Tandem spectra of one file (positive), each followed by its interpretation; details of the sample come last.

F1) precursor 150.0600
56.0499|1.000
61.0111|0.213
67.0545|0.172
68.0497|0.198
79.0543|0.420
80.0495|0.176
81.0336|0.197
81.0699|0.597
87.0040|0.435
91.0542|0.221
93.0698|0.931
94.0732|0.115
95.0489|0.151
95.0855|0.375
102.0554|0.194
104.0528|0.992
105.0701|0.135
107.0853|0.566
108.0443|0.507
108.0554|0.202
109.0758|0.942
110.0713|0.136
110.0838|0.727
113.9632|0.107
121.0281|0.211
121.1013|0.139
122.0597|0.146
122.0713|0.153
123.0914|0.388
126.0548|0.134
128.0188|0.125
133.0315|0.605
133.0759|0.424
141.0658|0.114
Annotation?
Ion C5H12NO2S+, likely [M+H]+ of C5H11NO2S; structure open. Retention time: 424 s.

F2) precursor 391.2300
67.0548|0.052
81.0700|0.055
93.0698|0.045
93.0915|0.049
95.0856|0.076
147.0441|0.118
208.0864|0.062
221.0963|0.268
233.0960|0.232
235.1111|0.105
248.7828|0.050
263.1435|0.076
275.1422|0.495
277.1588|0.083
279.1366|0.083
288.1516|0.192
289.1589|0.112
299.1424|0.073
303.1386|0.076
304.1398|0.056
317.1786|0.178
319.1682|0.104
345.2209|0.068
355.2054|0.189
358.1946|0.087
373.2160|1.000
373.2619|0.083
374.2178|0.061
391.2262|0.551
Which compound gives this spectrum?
Low-mass fragments fit 95.0856 C7H11+, 81.0700 C6H9+, 67.0548 C5H7+. Retention time: 425 s.

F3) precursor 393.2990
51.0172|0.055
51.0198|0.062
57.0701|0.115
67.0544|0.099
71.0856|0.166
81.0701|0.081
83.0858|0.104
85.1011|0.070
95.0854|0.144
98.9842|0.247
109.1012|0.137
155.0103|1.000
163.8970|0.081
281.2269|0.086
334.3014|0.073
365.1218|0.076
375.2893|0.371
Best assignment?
Ion formula C24H41O4+; adduct and structure open. This scan alone may not settle the call. Some main peaks are unassigned, so the spectrum may be mixed. Retention time: 431 s.

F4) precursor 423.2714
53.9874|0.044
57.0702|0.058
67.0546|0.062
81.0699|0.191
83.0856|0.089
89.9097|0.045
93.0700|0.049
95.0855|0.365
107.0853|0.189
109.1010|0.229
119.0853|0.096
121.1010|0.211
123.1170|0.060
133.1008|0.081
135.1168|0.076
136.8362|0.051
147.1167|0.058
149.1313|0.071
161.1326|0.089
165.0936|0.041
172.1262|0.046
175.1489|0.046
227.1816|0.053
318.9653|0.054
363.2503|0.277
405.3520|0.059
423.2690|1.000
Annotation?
Ion C22H40NaO6+, likely [M+Na]+ of C22H40O6; structure open. Estimated probability 0.73. Retention time: 433 s.
Annotated peaks: m/z 423.2690 C22H40NaO6+ precursor; m/z 363.2503 C20H36NaO4+ loss of C2H4O2; m/z 175.1489 C13H19+; m/z 161.1326 C12H17+; m/z 147.1167 C11H15+; m/z 135.1168 C10H15+; m/z 133.1008 C10H13+; m/z 123.1170 C9H15+; m/z 121.1010 C9H13+; m/z 119.0853 C9H11+; m/z 109.1010 C8H13+; m/z 107.0853 C8H11+; m/z 95.0855 C7H11+; m/z 93.0700 C7H9+; m/z 83.0856 C6H11+; m/z 81.0699 C6H9+; m/z 67.0546 C5H7+; m/z 57.0702 C4H9+

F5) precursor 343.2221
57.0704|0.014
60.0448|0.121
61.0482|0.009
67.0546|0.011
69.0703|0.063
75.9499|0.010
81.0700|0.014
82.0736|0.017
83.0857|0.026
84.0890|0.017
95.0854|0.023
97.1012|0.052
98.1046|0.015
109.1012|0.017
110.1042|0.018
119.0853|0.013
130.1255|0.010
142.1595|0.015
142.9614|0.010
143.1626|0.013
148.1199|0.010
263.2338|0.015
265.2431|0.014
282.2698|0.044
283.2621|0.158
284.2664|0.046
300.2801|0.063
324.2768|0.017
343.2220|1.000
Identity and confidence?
Low-mass fragments fit 142.1595 C9H20N+, 119.0853 C9H11+, 109.1012 C8H13+, 97.1012 C7H13+, 95.0854 C7H11+, 83.0857 C6H11+, 81.0700 C6H9+, 69.0703 C5H9+, 67.0546 C5H7+, 60.0448 C2H6NO+, 57.0704 C4H9+. Retention time: 435 s.

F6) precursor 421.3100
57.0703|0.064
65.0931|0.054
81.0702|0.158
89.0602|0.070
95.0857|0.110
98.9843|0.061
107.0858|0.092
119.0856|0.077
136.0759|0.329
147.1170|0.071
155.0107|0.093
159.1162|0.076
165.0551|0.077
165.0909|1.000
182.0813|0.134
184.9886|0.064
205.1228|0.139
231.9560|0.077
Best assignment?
Tentative composition C29H41O2+. This scan alone may not settle the call. Estimated probability 0.74. Retention time: 443 s.
Annotated peaks: m/z 205.1228 C13H17O2+; m/z 165.0909 C10H13O2+; m/z 159.1162 C12H15+; m/z 147.1170 C11H15+; m/z 119.0856 C9H11+; m/z 107.0858 C8H11+; m/z 95.0857 C7H11+; m/z 81.0702 C6H9+; m/z 57.0703 C4H9+
Candidates, with the chance of each: CC(C)=CCCC(C)=CC=CC(C)=CC=CC1(C)CCc2c(C)c(O)c(C)c(C)c2O1 as [M+H]+ (12%); COc1cc(C)c(OC)c(CC=C(C)CC(O)C=C(C)CCC=C(C)C(O)CC=C(C)C)c1 as [M+H-2H2O]+ (in silico) (3%); none of these (85%)

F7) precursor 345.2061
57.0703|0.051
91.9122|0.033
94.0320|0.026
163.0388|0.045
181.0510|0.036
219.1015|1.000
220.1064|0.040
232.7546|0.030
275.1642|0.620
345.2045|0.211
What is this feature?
Tentative composition C21H29O4+. Estimated probability 0.77. Retention time: 444 s.
Annotated peaks: m/z 345.2045 C21H29O4+ precursor; m/z 275.1642 C17H23O3+ loss of C4H6O; m/z 219.1015 C13H15O3+; m/z 163.0388 C9H7O3+; m/z 57.0703 C4H9+

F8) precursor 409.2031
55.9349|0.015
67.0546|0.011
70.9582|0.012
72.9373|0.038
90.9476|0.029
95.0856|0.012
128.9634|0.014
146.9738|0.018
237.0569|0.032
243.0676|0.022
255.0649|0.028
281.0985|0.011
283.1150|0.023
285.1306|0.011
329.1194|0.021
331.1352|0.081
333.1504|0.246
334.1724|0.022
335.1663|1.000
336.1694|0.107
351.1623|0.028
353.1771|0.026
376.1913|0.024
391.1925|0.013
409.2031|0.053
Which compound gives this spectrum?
Ranked ion formulas (unconfirmed): C23H26FN4O2+ 0.13. Retention time: 447 s.

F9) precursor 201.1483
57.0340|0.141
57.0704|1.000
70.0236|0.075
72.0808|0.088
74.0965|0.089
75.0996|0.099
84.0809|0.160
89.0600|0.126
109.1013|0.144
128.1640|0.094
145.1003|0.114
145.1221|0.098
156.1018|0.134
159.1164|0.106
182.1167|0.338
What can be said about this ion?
Low-mass fragments fit 156.1018 C8H14NO2+, 145.1221 C8H17O2+, 109.1013 C8H13+, 89.0600 C4H9O2+, 57.0704 C4H9+, 57.0340 C3H5O+. Retention time: 454 s.

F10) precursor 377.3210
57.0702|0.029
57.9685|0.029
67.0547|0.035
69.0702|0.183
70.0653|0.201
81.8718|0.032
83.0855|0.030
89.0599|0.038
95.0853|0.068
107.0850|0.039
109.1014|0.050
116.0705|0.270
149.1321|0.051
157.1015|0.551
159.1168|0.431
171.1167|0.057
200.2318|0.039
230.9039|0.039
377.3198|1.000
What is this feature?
Low-mass fragments fit 171.1167 C13H15+, 159.1168 C12H15+, 157.1015 C12H13+, 149.1321 C11H17+, 116.0705 C5H10NO2+, 109.1014 C8H13+, 107.0850 C8H11+, 95.0853 C7H11+, 89.0599 C4H9O2+, 83.0855 C6H11+, 70.0653 C4H8N+, 69.0702 C5H9+, 67.0547 C5H7+, 57.0702 C4H9+. Retention time: 457 s.

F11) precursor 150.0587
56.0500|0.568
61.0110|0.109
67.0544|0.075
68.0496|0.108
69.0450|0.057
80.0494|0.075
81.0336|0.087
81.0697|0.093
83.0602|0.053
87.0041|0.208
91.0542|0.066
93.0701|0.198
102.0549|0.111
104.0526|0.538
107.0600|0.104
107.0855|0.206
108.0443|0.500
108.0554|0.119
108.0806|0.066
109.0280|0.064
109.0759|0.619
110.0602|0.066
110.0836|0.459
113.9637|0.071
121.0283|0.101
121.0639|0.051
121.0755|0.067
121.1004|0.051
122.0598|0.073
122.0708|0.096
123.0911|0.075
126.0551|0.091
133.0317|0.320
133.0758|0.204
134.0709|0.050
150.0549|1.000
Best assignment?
Ion C5H12NO2S+, likely [M+H]+ of C5H11NO2S; structure open. Retention time: 461 s.

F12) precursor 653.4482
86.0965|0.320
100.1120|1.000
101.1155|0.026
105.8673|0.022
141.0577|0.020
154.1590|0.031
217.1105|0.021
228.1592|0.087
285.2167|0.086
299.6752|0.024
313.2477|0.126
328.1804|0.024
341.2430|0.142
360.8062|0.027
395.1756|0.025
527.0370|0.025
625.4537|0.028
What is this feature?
[M+H]+ of C34H60N4O8; a weak lead is Sporidesmolide II, CCC(C)C1N=C(O)C(C(C)C)OC(=O)C(CC(C)C)N(C)C(=O)C(C(C)C)N=C(O)C(C(C)C)OC(=O)C(CC(C)C)N=C1O or something close to it. Estimated probability 0.61. Retention time: 461 s.
Annotated peaks: m/z 341.2430 C18H33N2O4+; m/z 313.2477 C17H33N2O3+; m/z 285.2167 C15H29N2O3+; m/z 228.1592 C12H22NO3+; m/z 100.1120 C6H14N+; m/z 86.0965 C5H12N+
Candidates for C34H60N4O8 [M+H]+, with the chance of each: Sporidesmolide II, CCC(C)C1N=C(O)C(C(C)C)OC(=O)C(CC(C)C)N(C)C(=O)C(C(C)C)N=C(O)C(C(C)C)OC(=O)C(CC(C)C)N=C1O (61%); CC(C)CC1NC(=O)C(C(C)C)NC(=O)C(C(C)C)OC(=O)C(CC(C)C)N(C)C(=O)C(C(C)C)NC(=O)C(CC(C)C)OC1=O (8%); none of these (31%)

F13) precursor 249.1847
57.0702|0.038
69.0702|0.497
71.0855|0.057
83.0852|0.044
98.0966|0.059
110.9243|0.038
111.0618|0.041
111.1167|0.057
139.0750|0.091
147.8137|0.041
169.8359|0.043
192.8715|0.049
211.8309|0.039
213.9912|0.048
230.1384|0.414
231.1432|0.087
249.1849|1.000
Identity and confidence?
Ion C16H25O2+, likely [M+H]+ of C16H24O2; structure open. This scan alone may not settle the call. Estimated probability 0.85. Retention time: 462 s.
Annotated peaks: m/z 249.1849 C16H25O2+ precursor; m/z 139.0750 C8H11O2+; m/z 111.1167 C8H15+; m/z 83.0852 C6H11+; m/z 71.0855 C5H11+; m/z 69.0702 C5H9+; m/z 57.0702 C4H9+

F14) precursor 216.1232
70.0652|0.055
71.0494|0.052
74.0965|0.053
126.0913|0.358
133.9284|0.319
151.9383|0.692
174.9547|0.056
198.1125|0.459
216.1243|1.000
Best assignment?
Ion C10H18NO4+, likely [M+H]+ of C10H17NO4; structure open. Retention time: 467 s.

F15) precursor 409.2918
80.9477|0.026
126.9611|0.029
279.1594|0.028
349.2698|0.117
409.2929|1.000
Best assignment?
Tentative composition C22H42NaO5+. Estimated probability 0.51. Retention time: 468 s.
Annotated peaks: m/z 409.2929 C22H42NaO5+ precursor; m/z 349.2698 C20H38NaO3+ loss of C2H4O2

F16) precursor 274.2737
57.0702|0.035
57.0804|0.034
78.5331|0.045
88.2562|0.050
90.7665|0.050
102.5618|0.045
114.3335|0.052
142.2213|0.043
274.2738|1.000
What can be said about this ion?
Ion formula C16H36NO2+; adduct and structure open. This scan alone may not settle the call. Retention time: 470 s.

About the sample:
Source given for the study: C57BL/6N
Instrument: Q Exactive
Sample metadata: time: post stress; material: control food; latitude and longitude as deposited: 42.06 N, 87.67 W; method: C18 reverse phase, positive mode, Q Exactive; extract: methanol-water (1:1)
Data set: ONR Primary - Stool
Repository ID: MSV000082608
